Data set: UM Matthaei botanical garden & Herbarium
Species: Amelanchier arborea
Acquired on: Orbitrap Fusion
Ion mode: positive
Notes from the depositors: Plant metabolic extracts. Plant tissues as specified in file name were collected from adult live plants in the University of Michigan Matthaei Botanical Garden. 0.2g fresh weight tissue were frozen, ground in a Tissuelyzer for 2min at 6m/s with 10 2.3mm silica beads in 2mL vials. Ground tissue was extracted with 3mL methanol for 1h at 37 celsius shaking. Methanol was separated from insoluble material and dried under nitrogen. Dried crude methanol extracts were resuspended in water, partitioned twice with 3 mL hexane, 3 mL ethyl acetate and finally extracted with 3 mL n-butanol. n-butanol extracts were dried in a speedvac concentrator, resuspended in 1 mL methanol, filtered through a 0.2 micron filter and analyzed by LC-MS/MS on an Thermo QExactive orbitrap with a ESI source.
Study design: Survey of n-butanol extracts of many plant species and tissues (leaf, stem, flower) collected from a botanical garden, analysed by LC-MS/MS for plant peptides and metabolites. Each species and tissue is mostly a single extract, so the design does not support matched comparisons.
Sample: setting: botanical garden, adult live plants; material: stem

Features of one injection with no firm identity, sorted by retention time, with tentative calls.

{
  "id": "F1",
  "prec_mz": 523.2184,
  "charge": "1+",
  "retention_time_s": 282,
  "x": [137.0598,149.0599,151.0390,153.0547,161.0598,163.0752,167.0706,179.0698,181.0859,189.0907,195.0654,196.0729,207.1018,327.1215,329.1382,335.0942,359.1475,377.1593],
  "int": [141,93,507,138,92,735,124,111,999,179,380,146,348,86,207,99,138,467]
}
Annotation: Likely formula C26H34O11 ([M+H]+, ion C26H35O11+). Confidence 0.72.
Peak formulas, by exact mass: 137.0598 C8H9O2+ | 149.0599 C9H9O2+ | 151.0390 C8H7O3+ | 153.0547 C8H9O3+ | 161.0598 C10H9O2+ | 163.0752 C10H11O2+ | 167.0706 C9H11O3+ | 179.0698 C10H11O3+ | 181.0859 C10H13O3+ | 189.0907 C12H13O2+ | 195.0654 C10H11O4+ | 196.0729 C10H12O4+• | 207.1018 C12H15O3+ | 327.1215 C19H19O5+ (C7H16O6 lost) | 329.1382 C19H21O5+ (C7H14O6 lost) | 359.1475 C20H23O6+ (C6H12O5 lost) | 377.1593 C20H25O7+ (C6H10O4 lost)

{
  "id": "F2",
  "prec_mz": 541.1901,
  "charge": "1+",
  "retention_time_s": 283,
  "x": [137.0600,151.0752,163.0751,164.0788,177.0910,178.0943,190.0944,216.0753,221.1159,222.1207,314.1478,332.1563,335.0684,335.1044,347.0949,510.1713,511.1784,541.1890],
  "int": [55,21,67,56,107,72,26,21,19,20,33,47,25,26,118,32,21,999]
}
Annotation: Best ion formula, uncertain: C23H34NaO13+. This scan alone may not settle the call. Confidence 0.72.
Peak formulas, by exact mass: 137.0600 C8H9O2+ | 151.0752 C9H11O2+ | 163.0751 C10H11O2+ | 177.0910 C11H13O2+ | 216.0753 C11H13NaO3+• | 221.1159 C11H18NaO3+ | 314.1478 C17H23NaO4+• | 347.0949 C12H20NaO10+ (C11H14O3 lost) | 510.1713 C22H31NaO12+• | 511.1784 C22H32NaO12+ (CH2O lost) | 541.1890 C23H34NaO13+ (precursor)

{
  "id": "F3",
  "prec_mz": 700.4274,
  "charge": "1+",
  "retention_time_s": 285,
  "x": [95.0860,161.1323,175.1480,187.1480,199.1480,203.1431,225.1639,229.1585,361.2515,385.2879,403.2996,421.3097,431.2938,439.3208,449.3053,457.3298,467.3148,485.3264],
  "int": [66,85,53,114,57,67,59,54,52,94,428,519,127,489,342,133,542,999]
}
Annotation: Likely formula C36H58O12 ([M+NH4]+, ion C36H62NO12+). Some main peaks are unassigned, so the spectrum may be mixed.

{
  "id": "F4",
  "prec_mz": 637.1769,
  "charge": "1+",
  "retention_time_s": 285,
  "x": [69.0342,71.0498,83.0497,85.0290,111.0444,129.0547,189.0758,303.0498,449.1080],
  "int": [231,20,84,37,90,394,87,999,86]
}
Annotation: [M+H]+ of C29H32O16; a weak lead is Quercetin 3-(4''-acetylrhamnoside) 7-rhamnoside, CC(=O)OC1C(C)OC(Oc2c(-c3ccc(O)c(O)c3)oc3cc(OC4OC(C)C(O)C(O)C4O)cc(O)c3c2=O)C(O)C1O or something close to it. Likely class: Flavonoids. Confidence 0.54.
Candidates for C29H32O16 [M+H]+, with the chance of each: Quercetin 3-(4''-acetylrhamnoside) 7-rhamnoside, CC(=O)OC1C(C)OC(Oc2c(-c3ccc(O)c(O)c3)oc3cc(OC4OC(C)C(O)C(O)C4O)cc(O)c3c2=O)C(O)C1O, p=54% | other, p=46%
Peak formulas, by exact mass: 69.0342 C4H5O+ | 83.0497 C5H7O+ | 111.0444 C6H7O2+ | 129.0547 C6H9O3+ | 189.0758 C8H13O5+ | 303.0498 C15H11O7+ | 449.1080 C21H21O11+ (C8H12O5 lost)

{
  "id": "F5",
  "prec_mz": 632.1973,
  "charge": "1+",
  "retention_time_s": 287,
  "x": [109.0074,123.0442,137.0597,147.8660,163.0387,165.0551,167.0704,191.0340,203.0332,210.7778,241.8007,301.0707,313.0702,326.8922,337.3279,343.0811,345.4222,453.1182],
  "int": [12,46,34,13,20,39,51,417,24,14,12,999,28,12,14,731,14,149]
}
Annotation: [M+NH4]+ of C30H30O14; a weak lead is O=C1CC(c2ccc(OC3OC(CO)C(O)C(O)C3O)c(O)c2)c2c(O)cc3c(c2O1)CC(O)C(c1ccc(O)c(O)c1)O3 or something close to it. Likely class: Flavonoids. Confidence 0.52.
Candidates for C30H30O14 [M+NH4]+, with the chance of each: O=C1CC(c2ccc(OC3OC(CO)C(O)C(O)C3O)c(O)c2)c2c(O)cc3c(c2O1)CC(O)C(c1ccc(O)c(O)c1)O3, p=7% | Cinchonain Id 7-glucoside, O=C1CC(c2ccc(O)c(O)c2)c2c(OC3OC(CO)C(O)C(O)C3O)cc3c(c2O1)CC(O)C(c1ccc(O)c(O)c1)O3, p=6% | other, p=87%
Peak formulas, by exact mass: 123.0442 C7H7O2+ | 167.0704 C9H11O3+ | 191.0340 C10H7O4+ | 301.0707 C16H13O6+ | 343.0811 C18H15O7+ | 453.1182 C24H21O9+ (C6H13NO5 lost)

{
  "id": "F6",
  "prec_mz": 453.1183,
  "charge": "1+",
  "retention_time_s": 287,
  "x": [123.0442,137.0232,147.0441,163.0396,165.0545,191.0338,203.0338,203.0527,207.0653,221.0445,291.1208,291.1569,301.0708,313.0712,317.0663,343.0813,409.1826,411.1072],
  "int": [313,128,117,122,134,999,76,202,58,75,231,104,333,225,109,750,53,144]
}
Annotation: Tentatively Cinchonain-Ib, O=C1CC(c2ccc(O)c(O)c2)c2c(cc(O)c3c2OC(c2ccc(O)c(O)c2)C(O)C3)O1 (C24H20O9, [M+H]+). Likely class: Flavonoids. Confidence 0.65.
Candidates for C24H20O9 [M+H]+, with the chance of each: Cinchonain-Ib, O=C1CC(c2ccc(O)c(O)c2)c2c(cc(O)c3c2OC(c2ccc(O)c(O)c2)C(O)C3)O1, p=65% | cinchonain Id, O=C1CC(c2ccc(O)c(O)c2)c2c(O)cc3c(c2O1)CC(O)C(c1ccc(O)c(O)c1)O3, p=5% | O=C1CC(c2ccc(O)c(O)c2)c2c(cc3c(c2O)CC(O)C(c2ccc(O)c(O)c2)O3)O1, p=4% | other, p=26%
Peak formulas, by exact mass: 123.0442 C7H7O2+ | 137.0232 C7H5O3+ | 147.0441 C9H7O2+ | 163.0396 C9H7O3+ | 165.0545 C9H9O3+ | 191.0338 C10H7O4+ | 203.0338 C11H7O4+ | 207.0653 C11H11O4+ | 221.0445 C11H9O5+ | 301.0708 C16H13O6+ (C8H8O3 lost) | 313.0712 C17H13O6+ (C7H8O3 lost) | 317.0663 C16H13O7+ (C8H8O2 lost) | 343.0813 C18H15O7+ (C6H6O2 lost) | 411.1072 C22H19O8+ (C2H2O lost)

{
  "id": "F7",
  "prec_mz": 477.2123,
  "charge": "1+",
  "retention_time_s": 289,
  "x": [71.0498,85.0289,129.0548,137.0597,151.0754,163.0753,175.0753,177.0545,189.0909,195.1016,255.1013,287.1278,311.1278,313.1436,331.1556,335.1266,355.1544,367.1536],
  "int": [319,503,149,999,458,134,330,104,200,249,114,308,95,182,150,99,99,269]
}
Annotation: Likely formula C25H32O9 ([M+H]+, ion C25H33O9+). Confidence 0.85.
Peak formulas, by exact mass: 71.0498 C4H7O+ | 85.0289 C4H5O2+ | 129.0548 C6H9O3+ | 137.0597 C8H9O2+ | 151.0754 C9H11O2+ | 163.0753 C10H11O2+ | 175.0753 C11H11O2+ | 177.0545 C10H9O3+ | 189.0909 C12H13O2+ | 195.1016 C11H15O3+ | 255.1013 C16H15O3+ | 287.1278 C17H19O4+ (C8H14O5 lost) | 311.1278 C19H19O4+ (C6H14O5 lost) | 313.1436 C19H21O4+ (C6H12O5 lost) | 331.1556 C19H23O5+ (C6H10O4 lost) | 355.1544 C21H23O5+ (C4H10O4 lost) | 367.1536 C22H23O5+ (C3H10O4 lost)

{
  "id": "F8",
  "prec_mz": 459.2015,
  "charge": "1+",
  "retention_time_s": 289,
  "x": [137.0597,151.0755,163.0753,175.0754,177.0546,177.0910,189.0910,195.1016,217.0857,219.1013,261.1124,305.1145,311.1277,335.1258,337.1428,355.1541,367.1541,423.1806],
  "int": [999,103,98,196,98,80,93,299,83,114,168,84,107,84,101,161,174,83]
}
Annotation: Best ion formula, uncertain: C25H31O8+. Confidence 0.86.
Peak formulas, by exact mass: 137.0597 C8H9O2+ | 151.0755 C9H11O2+ | 163.0753 C10H11O2+ | 175.0754 C11H11O2+ | 177.0546 C10H9O3+ | 177.0910 C11H13O2+ | 189.0910 C12H13O2+ | 195.1016 C11H15O3+ | 217.0857 C13H13O3+ | 219.1013 C13H15O3+ | 261.1124 C15H17O4+ (C10H14O4 lost) | 311.1277 C19H19O4+ (C6H12O4 lost) | 337.1428 C21H21O4+ (C4H10O4 lost) | 355.1541 C21H23O5+ (C4H8O3 lost) | 367.1541 C22H23O5+ (C3H8O3 lost) | 423.1806 C25H27O6+ (2 H2O lost)

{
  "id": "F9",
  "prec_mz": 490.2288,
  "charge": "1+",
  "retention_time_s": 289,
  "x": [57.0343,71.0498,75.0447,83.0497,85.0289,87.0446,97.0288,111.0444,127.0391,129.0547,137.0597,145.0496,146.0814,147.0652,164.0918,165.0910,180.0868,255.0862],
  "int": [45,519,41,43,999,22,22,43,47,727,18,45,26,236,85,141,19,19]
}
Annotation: [M+NH4]+ of C22H32O11; a weak lead is Eugenol rutinoside, C=CCc1ccc(OC2OC(COC3OC(C)C(O)C(O)C3O)C(O)C(O)C2O)c(OC)c1 or something close to it. Confidence 0.52.
Candidates for C22H32O11 [M+NH4]+, with the chance of each: Eugenol rutinoside, C=CCc1ccc(OC2OC(COC3OC(C)C(O)C(O)C3O)C(O)C(O)C2O)c(OC)c1, p=35% | other, p=65%
Peak formulas, by exact mass: 57.0343 C3H5O+ | 71.0498 C4H7O+ | 75.0447 C3H7O2+ | 83.0497 C5H7O+ | 85.0289 C4H5O2+ | 111.0444 C6H7O2+ | 127.0391 C6H7O3+ | 129.0547 C6H9O3+ | 145.0496 C6H9O4+ | 147.0652 C6H11O4+ | 164.0918 C6H14NO4+ | 165.0910 C10H13O2+

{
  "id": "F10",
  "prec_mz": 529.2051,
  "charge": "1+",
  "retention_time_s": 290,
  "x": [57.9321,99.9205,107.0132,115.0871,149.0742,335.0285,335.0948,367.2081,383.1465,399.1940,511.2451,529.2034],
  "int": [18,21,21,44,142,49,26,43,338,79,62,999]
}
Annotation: Best ion formula, uncertain: C26H34NaO10+. Confidence 0.73.
Peak formulas, by exact mass: 335.0948 C11H20NaO10+ (C15H14 lost) | 383.1465 C20H24NaO6+ (C6H10O4 lost) | 529.2034 C26H34NaO10+ (precursor)

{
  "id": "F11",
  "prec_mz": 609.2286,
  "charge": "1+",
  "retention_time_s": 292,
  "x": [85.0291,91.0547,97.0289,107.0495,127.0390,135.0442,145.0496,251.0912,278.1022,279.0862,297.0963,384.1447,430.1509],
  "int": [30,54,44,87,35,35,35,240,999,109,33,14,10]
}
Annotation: Composition C31H38NaO11+; not identified further. This scan alone may not settle the call.

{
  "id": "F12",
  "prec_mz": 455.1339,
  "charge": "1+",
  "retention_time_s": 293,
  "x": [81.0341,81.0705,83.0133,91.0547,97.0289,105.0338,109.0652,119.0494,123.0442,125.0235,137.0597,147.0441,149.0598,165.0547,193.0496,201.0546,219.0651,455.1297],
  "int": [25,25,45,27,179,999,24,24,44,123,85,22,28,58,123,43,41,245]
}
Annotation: Best ion formula, uncertain: C24H23O9+. Confidence 0.78.
Peak formulas, by exact mass: 83.0133 C4H3O2+ | 97.0289 C5H5O2+ | 105.0338 C7H5O+ | 123.0442 C7H7O2+ | 125.0235 C6H5O3+ | 137.0597 C8H9O2+ | 165.0547 C9H9O3+ | 193.0496 C10H9O4+ | 201.0546 C12H9O3+ | 219.0651 C12H11O4+ | 455.1297 C24H23O9+ (precursor)

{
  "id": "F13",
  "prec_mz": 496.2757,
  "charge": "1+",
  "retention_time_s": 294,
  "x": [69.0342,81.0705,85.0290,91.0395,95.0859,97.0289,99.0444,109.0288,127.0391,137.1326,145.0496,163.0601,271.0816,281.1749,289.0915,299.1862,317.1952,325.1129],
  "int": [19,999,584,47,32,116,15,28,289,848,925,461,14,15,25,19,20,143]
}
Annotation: [M+NH4]+ of C22H38O11; a weak lead is Jasminoside N, CC(C)=CCCC(C)=CCOC1OC(COC2OC(CO)C(O)C(O)C2O)C(O)C(O)C1O or something close to it. Likely class: Prenol lipids. Confidence 0.51.
Candidates for C22H38O11 [M+NH4]+, with the chance of each: Jasminoside N, CC(C)=CCCC(C)=CCOC1OC(COC2OC(CO)C(O)C(O)C2O)C(O)C(O)C1O, p=12% | C=CC(C)(CCC=C(C)C)OC1OC(CO)C(OC2OC(CO)C(O)C(O)C2O)C(O)C1O, p=9% | CC(C)=CCCC(C)=CCOC1OC(CO)C(OC2OC(CO)C(O)C(O)C2O)C(O)C1O, p=6% | C=CC(C)(CCC=C(C)C)OC1OC(COC2OC(CO)C(O)C(O)C2O)C(O)C(O)C1O (in silico), p=3% | other, p=70%
Peak formulas, by exact mass: 81.0705 C6H9+ | 85.0290 C4H5O2+ | 91.0395 C3H7O3+ | 97.0289 C5H5O2+ | 127.0391 C6H7O3+ | 137.1326 C10H17+ | 145.0496 C6H9O4+ | 163.0601 C6H11O5+ | 325.1129 C12H21O10+ (C10H21NO lost)

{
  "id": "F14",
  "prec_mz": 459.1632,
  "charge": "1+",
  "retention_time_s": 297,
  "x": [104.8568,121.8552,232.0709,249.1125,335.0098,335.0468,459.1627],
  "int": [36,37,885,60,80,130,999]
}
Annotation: Best ion formula, uncertain: C22H28NaO9+. Confidence 0.52.
Candidates for C22H28O9 [M+Na]+, with the chance of each: COc1cc(CC2CO2)cc(OC)c1OC(C)C(O)c1cc(OC)c(OC)c(O)c1O (in silico), p=9% | COc1cc(C(O)C(CO)Oc2c(OC)cc(C=CCO)cc2OC)cc(OC)c1O, p=6% | other, p=85%
Peak formulas, by exact mass: 232.0709 C11H13NaO4+• | 249.1125 C14H17O4+ | 459.1627 C22H28NaO9+ (precursor)

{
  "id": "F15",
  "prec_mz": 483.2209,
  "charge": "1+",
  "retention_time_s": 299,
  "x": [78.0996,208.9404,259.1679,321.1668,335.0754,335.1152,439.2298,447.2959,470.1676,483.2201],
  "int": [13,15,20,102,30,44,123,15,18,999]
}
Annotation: Best ion formula, uncertain: C24H35O10+. This scan alone may not settle the call.

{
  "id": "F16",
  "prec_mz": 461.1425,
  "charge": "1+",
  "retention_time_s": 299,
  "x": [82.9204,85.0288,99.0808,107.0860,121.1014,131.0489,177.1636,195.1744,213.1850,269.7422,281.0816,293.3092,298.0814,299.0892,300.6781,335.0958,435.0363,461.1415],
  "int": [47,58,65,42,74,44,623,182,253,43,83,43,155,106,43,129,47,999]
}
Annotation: Best ion formula, uncertain: C21H26NaO10+. Confidence 0.73.
Peak formulas, by exact mass: 85.0288 C4H5O2+ | 99.0808 C6H11O+ | 107.0860 C8H11+ | 121.1014 C9H13+ | 131.0489 C9H7O+ | 177.1636 C13H21+ | 195.1744 C13H23O+ | 298.0814 C15H15NaO5+• | 299.0892 C15H16NaO5+ (C6H10O5 lost) | 335.0958 C11H20NaO10+ (C10H6 lost) | 461.1415 C21H26NaO10+ (precursor)

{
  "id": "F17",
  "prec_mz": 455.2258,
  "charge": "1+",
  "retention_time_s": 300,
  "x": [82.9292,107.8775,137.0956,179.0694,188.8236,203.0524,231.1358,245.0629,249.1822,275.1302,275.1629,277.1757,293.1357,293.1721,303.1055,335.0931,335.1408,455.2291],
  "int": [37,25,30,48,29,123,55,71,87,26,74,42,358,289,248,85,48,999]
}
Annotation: Losses from the precursor: C6H10O5 to 293.1721, C6H12O6 to 275.1629. No formula scored well. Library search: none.

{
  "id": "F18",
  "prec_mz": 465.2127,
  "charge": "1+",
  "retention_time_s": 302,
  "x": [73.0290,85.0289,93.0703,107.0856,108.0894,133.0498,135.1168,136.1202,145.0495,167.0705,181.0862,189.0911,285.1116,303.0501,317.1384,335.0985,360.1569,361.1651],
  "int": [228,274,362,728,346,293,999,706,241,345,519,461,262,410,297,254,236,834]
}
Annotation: Best ion formula, uncertain: C24H33O9+. This ion alone may not settle the call. Confidence 0.50.
Peak formulas, by exact mass: 73.0290 C3H5O2+ | 85.0289 C4H5O2+ | 93.0703 C7H9+ | 107.0856 C8H11+ | 133.0498 C5H9O4+ | 135.1168 C10H15+ | 145.0495 C6H9O4+ | 167.0705 C9H11O3+ | 181.0862 C10H13O3+ | 189.0911 C12H13O2+ | 285.1116 C17H17O4+ (C7H16O5 lost) | 317.1384 C18H21O5+ (C6H12O4 lost) | 360.1569 C20H24O6+• | 361.1651 C20H25O6+ (C4H8O3 lost)

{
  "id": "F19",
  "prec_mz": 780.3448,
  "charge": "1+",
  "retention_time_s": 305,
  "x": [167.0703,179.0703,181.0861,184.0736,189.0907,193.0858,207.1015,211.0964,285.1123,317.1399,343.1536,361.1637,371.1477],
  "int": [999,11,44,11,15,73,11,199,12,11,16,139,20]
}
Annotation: Likely formula C38H50O16 ([M+NH4]+, ion C38H54NO16+). Confidence 0.83.
Peak formulas, by exact mass: 167.0703 C9H11O3+ | 181.0861 C10H13O3+ | 193.0858 C11H13O3+ | 211.0964 C11H15O4+ | 361.1637 C20H25O6+

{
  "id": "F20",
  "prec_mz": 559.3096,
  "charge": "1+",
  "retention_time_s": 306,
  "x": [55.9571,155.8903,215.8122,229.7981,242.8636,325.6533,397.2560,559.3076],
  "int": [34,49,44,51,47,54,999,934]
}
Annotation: Best ion formula, uncertain: C26H48NaO11+. Confidence 0.73.
Candidates for C26H48O11 [M+Na]+, with the chance of each: glas#24, CC(CCCCCCCCCCCC(=O)OC1OC(CO)C(O)C(O)C1O)OC1OC(C)C(O)CC1O, p=18% | COC1CC(CC(CO)C(CO)CC2CCC(OC3OC(CO)C(O)C(O)C3O)C(OC)C2)CCC1O, p=3% | other, p=79%
Peak formulas, by exact mass: 397.2560 C20H38NaO6+ (C6H10O5 lost) | 559.3076 C26H48NaO11+ (precursor)

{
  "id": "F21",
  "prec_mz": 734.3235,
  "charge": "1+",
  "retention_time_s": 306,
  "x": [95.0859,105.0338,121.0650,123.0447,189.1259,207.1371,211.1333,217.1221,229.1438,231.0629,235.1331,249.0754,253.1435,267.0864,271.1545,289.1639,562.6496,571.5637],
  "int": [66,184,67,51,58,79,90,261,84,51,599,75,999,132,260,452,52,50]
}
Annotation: Low-mass fragments fit 123.0447 C7H7O2+, 121.0650 C8H9O+, 95.0859 C7H11+. No formula scored well. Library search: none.

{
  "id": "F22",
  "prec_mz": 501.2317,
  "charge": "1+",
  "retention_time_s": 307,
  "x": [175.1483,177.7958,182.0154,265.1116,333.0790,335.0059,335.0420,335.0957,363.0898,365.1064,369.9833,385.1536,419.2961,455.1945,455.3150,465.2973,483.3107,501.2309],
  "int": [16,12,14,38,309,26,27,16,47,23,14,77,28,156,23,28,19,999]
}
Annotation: Best ion formula, uncertain: C22H38NaO11+. This scan alone may not settle the call. Confidence 0.78.
Peak formulas, by exact mass: 175.1483 C13H19+ | 333.0790 C11H18NaO10+ (C11H20O lost) | 335.0957 C11H20NaO10+ (C11H18O lost) | 363.0898 C12H20NaO11+ (C10H18 lost) | 501.2309 C22H38NaO11+ (precursor)

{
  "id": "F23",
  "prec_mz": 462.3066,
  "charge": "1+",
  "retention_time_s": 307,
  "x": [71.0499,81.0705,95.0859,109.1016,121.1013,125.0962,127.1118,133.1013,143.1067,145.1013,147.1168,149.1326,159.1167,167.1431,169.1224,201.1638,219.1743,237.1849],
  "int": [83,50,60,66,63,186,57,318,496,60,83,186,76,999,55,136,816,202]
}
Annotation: Likely formula C23H40O8 ([M+NH4]+, ion C23H44NO8+). Confidence 0.81.
Peak formulas, by exact mass: 71.0499 C4H7O+ | 81.0705 C6H9+ | 95.0859 C7H11+ | 109.1016 C8H13+ | 121.1013 C9H13+ | 125.0962 C8H13O+ | 127.1118 C8H15O+ | 133.1013 C10H13+ | 143.1067 C8H15O2+ | 145.1013 C11H13+ | 147.1168 C11H15+ | 149.1326 C11H17+ | 159.1167 C12H15+ | 167.1431 C11H19O+ | 169.1224 C10H17O2+ | 201.1638 C15H21+ | 219.1743 C15H23O+ | 237.1849 C15H25O2+

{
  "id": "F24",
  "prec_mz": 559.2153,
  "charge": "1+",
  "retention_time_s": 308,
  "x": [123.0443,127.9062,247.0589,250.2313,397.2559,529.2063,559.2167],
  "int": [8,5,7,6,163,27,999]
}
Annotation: Best ion formula, uncertain: C29H35O11+. This scan alone may not settle the call.

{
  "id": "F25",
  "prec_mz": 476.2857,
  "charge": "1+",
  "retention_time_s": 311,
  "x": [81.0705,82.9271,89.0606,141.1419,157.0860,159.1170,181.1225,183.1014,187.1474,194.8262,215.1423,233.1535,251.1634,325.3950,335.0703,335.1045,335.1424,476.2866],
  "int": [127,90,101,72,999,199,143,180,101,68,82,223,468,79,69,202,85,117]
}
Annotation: Best ion formula, uncertain: C23H42NO9+. This ion alone may not settle the call. Confidence 0.53.
Peak formulas, by exact mass: 81.0705 C6H9+ | 89.0606 C4H9O2+ | 157.0860 C8H13O3+ | 159.1170 C12H15+ | 181.1225 C11H17O2+ | 183.1014 C10H15O3+ | 187.1474 C14H19+ | 215.1423 C15H19O+ | 233.1535 C15H21O2+ | 251.1634 C15H23O3+ | 476.2866 C23H42NO9+ (precursor)
